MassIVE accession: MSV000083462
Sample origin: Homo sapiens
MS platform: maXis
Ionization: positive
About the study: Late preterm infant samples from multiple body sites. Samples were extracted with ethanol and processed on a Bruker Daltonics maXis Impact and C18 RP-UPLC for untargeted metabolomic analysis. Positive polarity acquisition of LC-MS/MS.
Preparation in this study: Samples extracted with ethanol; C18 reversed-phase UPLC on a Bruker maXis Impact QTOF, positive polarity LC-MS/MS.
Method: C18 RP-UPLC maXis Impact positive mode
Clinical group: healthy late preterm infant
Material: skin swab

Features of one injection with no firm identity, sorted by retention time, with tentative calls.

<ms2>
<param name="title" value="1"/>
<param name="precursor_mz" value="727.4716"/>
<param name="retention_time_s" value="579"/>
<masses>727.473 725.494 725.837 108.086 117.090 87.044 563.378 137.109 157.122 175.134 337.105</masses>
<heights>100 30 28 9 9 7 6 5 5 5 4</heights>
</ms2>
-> Best ion formula, uncertain: C38H73KO8P+. Another ion of the same compound would help confirm this.

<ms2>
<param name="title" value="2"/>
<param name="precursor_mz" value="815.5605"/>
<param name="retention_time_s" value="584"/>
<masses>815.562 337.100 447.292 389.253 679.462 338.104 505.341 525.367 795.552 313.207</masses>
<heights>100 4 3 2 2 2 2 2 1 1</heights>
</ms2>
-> Best ion formula, uncertain: C46H81NaO8P+. Another ion of the same compound would help confirm this.

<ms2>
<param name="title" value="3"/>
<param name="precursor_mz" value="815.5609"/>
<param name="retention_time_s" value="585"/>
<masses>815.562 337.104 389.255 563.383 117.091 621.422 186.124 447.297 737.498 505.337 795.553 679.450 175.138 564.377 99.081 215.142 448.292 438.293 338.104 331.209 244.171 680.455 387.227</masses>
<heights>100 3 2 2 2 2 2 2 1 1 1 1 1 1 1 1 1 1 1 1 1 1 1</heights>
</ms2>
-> Best ion formula, uncertain: C46H81NaO8P+. Another ion of the same compound would help confirm this.
Peaks:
- 99.081 C6H11O+
- 117.091 C6H13O2+
- 505.337 C28H51NaO4P+
- 815.562 C46H81NaO8P+ precursor

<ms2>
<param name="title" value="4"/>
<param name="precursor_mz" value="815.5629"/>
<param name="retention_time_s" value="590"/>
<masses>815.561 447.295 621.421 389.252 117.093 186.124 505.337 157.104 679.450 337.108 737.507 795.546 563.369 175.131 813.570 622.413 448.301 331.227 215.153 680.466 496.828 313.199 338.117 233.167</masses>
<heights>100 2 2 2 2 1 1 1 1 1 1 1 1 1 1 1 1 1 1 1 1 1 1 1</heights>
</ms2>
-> Best ion formula, uncertain: C46H81NaO8P+. Another ion of the same compound would help confirm this.

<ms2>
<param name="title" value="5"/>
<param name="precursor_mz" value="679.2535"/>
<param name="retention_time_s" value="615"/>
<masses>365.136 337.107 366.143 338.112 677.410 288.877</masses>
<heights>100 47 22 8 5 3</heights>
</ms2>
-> Candidate ion formulas, none certain: C40H39O10+ 0.12; C38H40NaO10+ 0.10.

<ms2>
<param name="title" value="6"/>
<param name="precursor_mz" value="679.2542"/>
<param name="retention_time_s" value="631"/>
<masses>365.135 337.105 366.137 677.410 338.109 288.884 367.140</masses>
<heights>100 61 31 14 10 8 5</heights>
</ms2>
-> Candidate ion formulas, none certain: C40H39O10+ 0.29.

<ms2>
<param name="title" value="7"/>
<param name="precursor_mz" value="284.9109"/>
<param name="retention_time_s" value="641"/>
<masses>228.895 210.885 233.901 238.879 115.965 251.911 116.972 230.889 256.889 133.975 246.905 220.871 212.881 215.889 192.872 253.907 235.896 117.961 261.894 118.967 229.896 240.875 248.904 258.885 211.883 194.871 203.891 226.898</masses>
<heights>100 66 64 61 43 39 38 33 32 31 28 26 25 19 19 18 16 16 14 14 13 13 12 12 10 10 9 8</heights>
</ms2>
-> Likely inorganic or metal-containing ion.

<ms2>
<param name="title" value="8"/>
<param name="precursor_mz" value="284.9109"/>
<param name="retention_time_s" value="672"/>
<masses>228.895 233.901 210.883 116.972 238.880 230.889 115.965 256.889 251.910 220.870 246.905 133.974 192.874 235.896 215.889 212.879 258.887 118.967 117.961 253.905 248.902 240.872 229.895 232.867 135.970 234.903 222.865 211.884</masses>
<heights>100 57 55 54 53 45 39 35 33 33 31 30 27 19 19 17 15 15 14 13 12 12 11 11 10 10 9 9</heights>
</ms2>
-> Likely inorganic or metal-containing ion.

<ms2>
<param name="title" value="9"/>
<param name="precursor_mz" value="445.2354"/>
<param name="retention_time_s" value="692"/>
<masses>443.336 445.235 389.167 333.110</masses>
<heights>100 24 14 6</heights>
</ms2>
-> Composition C20H39NaO7P+; not identified further. Another ion of the same compound would help confirm this. Some main peaks are unassigned, so the spectrum may be mixed.

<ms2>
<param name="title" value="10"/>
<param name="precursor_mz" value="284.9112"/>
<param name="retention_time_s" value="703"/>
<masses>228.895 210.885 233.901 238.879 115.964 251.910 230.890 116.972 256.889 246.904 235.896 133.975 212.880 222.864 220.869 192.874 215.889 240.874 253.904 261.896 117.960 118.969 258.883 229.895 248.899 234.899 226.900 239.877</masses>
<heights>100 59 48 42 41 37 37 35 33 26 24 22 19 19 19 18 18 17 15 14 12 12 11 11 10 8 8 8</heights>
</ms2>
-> Likely inorganic or metal-containing ion.

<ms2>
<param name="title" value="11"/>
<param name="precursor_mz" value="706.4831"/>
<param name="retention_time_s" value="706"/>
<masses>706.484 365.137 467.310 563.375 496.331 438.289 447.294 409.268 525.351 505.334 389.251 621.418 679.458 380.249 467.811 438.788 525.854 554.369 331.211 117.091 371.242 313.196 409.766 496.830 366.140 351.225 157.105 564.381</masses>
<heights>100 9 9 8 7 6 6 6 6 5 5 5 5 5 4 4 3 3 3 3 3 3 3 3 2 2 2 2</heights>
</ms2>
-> Candidate ion formulas, none certain: C40H69NO7P+ 0.21.

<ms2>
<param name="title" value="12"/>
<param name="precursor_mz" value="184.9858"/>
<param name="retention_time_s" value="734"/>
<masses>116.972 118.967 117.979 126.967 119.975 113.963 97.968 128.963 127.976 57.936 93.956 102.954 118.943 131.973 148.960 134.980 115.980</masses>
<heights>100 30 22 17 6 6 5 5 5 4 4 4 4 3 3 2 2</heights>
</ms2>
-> Likely inorganic or metal-containing ion.

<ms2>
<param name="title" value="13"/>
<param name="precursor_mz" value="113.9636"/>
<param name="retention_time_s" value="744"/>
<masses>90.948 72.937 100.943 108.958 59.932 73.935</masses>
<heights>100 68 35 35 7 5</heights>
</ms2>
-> Likely inorganic or metal-containing ion.

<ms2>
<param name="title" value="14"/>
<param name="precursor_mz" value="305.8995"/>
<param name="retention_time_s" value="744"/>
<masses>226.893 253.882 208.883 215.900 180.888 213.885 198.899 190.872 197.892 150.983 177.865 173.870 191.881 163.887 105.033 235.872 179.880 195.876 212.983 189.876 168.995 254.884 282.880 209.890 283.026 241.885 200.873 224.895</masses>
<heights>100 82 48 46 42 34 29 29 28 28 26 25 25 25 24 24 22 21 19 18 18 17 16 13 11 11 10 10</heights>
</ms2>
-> Likely inorganic or metal-containing ion.

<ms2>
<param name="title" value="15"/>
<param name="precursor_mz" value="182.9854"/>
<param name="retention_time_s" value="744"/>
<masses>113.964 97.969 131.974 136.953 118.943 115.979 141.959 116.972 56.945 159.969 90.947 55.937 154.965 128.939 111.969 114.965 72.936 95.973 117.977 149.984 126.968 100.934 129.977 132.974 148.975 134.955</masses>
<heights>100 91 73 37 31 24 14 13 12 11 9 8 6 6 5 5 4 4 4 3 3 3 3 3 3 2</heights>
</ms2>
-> Likely inorganic or metal-containing ion.

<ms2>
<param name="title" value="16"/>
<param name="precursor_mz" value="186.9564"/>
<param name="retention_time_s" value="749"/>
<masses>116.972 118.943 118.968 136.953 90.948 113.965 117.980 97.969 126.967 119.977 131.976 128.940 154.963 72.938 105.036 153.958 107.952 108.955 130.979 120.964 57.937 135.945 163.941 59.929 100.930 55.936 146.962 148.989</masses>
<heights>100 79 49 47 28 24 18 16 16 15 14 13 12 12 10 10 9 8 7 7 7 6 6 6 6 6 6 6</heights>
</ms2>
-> Likely inorganic or metal-containing ion.
